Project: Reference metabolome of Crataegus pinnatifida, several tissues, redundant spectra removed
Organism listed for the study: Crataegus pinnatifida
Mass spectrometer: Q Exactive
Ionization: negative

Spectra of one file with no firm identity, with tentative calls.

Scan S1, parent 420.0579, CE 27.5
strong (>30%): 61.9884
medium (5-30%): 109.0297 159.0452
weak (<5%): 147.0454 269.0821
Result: Formula candidates: C10H20N3O11P2- (score 0.75, explains 100%). If C10H20N3O11P2-: fragments: 269.0821 C8H19N2O4P2-, 109.0297 C6H5O2-.

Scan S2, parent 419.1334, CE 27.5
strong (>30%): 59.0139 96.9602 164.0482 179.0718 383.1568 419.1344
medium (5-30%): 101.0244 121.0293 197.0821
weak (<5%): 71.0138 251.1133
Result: Neutral losses: HCl to 383.1568. Small ions: 101.0244 C4H5O3-, 59.0139 C2H3O2-.

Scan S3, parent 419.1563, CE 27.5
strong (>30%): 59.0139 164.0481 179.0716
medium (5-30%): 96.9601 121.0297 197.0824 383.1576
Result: Likely formula C16H24O9 ([M+CH3COO]-, ion C18H27O11-). (p = 0.86).
Ranked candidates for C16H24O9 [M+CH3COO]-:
COc1cc(C(O)C(C)O)ccc1OC1OC(CO)C(O)C(O)C1O (in silico), p=17%
something else, p=83%
Peaks:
59.0139 C2H3O2-
121.0297 C7H5O2-
164.0481 C9H8O3-•
179.0716 C10H11O3-
197.0824 C10H13O4-

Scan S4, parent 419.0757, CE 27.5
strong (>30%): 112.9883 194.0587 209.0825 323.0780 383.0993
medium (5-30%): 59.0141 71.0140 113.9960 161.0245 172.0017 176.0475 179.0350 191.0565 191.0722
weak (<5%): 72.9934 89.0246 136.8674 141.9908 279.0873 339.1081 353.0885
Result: Neutral losses: HCl to 383.0993. Small ions: 71.0140 C3H3O2-, 59.0141 C2H3O2-.

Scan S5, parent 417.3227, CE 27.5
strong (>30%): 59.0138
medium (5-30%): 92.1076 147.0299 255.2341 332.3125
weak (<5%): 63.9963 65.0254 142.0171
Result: Small ions: 147.0299 C5H7O5-, 59.0138 C2H3O2-. Formula candidates: C23H45O6- (score 0.25, explains 46%).

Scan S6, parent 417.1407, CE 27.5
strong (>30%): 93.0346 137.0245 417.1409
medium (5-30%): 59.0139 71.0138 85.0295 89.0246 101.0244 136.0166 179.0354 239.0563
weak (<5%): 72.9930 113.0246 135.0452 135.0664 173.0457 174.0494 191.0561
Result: Tentatively CC(O)(COC1OC(COC(=O)c2ccc(O)cc2)C(O)C(O)C1O)C(O)CO or a related isomer (C18H26O11, [M-H]-). Class: Fatty Acyls. (p = 0.52).
Ranked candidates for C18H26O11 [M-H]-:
CC(O)(COC1OC(COC(=O)c2ccc(O)cc2)C(O)C(O)C1O)C(O)CO, p=41%
something else, p=59%
Peaks:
59.0139 C2H3O2-
71.0138 C3H3O2-
85.0295 C4H5O2-
89.0246 C3H5O3-
93.0346 C6H5O-
101.0244 C4H5O3-
135.0452 C8H7O2-
135.0664 C5H11O4-
137.0245 C7H5O3-
179.0354 C9H7O4-
239.0563 C11H11O6-
417.1409 precursor

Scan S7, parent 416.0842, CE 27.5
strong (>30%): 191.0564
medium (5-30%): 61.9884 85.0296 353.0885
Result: Ion formula probably C16H18NO12-. (p = 0.78).
Peaks:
85.0296 C4H5O2-
191.0564 C7H11O6-

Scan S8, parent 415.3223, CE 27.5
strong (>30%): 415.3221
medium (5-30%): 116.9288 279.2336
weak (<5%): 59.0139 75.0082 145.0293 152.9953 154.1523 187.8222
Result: Ion formula probably C27H43O3-. (p = 0.57).
Peaks:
59.0139 C2H3O2-
75.0082 C2H3O3-
145.0293 C9H5O2-
279.2336 C18H31O2-
415.3221 precursor

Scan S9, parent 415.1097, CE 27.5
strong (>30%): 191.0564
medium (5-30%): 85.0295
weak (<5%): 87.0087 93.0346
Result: Formula candidates: C14H23O14- (score 0.82, explains 100%). If C14H23O14-: fragments: 191.0564 C7H11O6-, 85.0295 C4H5O2-.

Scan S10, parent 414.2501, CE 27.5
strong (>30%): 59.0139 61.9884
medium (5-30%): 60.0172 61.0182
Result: Small ions: 59.0139 C2H3O2-. Formula candidates: C21H36NO7- (score 0.61, explains 77%).

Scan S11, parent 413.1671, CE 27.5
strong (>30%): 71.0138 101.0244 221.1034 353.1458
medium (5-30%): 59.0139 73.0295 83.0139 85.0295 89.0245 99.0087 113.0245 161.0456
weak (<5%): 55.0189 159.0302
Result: Tentatively CCCOC1OC(CO)C(O)C(O)C1OC1OCC(O)C(O)C1O or a related isomer (C14H26O10, [M+CH3COO]-). Class: Organooxygen compounds. (p = 0.58).
Ranked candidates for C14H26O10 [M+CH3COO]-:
CCCOC1OC(CO)C(O)C(O)C1OC1OCC(O)C(O)C1O, p=35%
CC(C)OC1OC(COC2OCC(O)C(O)C2O)C(O)C(O)C1O, p=5%
CCCOC1OC(COC2OCC(O)C(O)C2O)C(O)C(O)C1O, p=5%
something else, p=55%
Peaks:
59.0139 C2H3O2-
71.0138 C3H3O2-
73.0295 C3H5O2-
83.0139 C4H3O2-
85.0295 C4H5O2-
89.0245 C3H5O3-
99.0087 C4H3O3-
101.0244 C4H5O3-
113.0245 C5H5O3-
161.0456 C6H9O5-
221.1034 C9H17O6-
353.1458 C14H25O10-

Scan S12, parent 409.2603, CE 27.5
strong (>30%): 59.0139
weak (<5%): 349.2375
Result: Ion formula probably C23H37O6-. (p = 0.70).
Peaks:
59.0139 C2H3O2-

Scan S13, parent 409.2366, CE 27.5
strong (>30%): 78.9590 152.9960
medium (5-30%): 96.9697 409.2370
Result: Likely the lipid LPA 16:0 (C19H39O7P, [M-H]-). (p = 0.84).
Peaks:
78.9590 O3P-
96.9697 H2O4P-
152.9960 C3H6O5P-
409.2370 precursor

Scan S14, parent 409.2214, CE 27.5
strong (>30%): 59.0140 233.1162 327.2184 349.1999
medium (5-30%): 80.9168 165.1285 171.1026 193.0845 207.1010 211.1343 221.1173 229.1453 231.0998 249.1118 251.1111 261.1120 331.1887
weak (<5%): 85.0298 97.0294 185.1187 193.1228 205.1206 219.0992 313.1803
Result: Neutral losses: C2H4O2 to 349.1999. Small ions: 171.1026 C9H15O3-, 165.1285 C11H17O-, 59.0140 C2H3O2-.

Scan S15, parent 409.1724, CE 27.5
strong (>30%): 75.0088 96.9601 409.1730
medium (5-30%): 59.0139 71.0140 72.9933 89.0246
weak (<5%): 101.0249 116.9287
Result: Small ions: 89.0246 C3H5O3-, 75.0088 C2H3O3-, 72.9933 C2HO3-, 71.0140 C3H3O2-, 59.0139 C2H3O2-.

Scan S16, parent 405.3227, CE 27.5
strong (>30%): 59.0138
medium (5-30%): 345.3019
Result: Neutral losses: C2H4O2 to 345.3019. Formula candidates: C23H41N4O2- (score 0.54, explains 94%); C22H45O6- (score 0.34, explains 75%). If right, neutral C23H42N4O2, [M-H]-. If C23H41N4O2-: fragments: 345.3019 C21H37N4-, 59.0138 C2H3O2-.

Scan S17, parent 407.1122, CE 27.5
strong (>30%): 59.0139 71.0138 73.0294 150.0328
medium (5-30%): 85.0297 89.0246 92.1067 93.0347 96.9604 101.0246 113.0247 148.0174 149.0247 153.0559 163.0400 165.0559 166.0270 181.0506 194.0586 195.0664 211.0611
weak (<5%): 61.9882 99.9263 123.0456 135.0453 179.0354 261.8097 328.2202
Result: Small ions: 153.0559 C8H9O3-, 113.0247 C5H5O3-, 101.0246 C4H5O3-, 93.0347 C6H5O-, 89.0246 C3H5O3-, 85.0297 C4H5O2-, 73.0294 C3H5O2-, 71.0138 C3H3O2-, 59.0139 C2H3O2-. Often a marker: 89.0246 (lactate); isomers are possible. Formula candidates: C15H23N2O9S- (score 0.46, explains 94%); C23H19O7- (score 0.32, explains 91%); C18H20ClN4O5- (score 0.19, explains 94%).

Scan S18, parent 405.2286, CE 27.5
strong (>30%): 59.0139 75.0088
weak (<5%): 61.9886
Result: Ion formula probably C23H33O6-. (p = 0.86).
Peaks:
59.0139 C2H3O2-
75.0088 C2H3O3-

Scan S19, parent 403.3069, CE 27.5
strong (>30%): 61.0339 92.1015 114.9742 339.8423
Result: Ion formula probably C22H43O6-. Some main peaks are unassigned, so the spectrum may be mixed.
